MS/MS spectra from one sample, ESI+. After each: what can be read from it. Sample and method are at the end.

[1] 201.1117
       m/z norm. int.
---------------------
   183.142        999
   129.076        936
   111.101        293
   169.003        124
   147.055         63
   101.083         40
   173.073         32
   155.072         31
Ion formula probably C10H17O4+. This scan alone may not settle the call. Much of the strong signal is not assigned to this ion. RT 1.1 min.

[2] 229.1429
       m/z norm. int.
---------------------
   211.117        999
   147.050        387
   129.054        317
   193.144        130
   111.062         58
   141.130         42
Ion formula probably C12H21O4+. This scan alone may not settle the call. Much of the strong signal is not assigned to this ion. RT 1.1 min.

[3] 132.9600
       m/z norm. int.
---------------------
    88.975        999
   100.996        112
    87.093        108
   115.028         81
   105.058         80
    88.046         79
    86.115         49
Likely inorganic or metal-containing ion. This scan alone may not settle the call. RT 1.1 min.

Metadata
Acquired on: LTQ Orbitrap Velos (Thermo Scientific)
Sample: run type: pooled QC
Dataset: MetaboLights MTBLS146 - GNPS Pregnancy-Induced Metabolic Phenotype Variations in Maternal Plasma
Tags: Homo sapiens
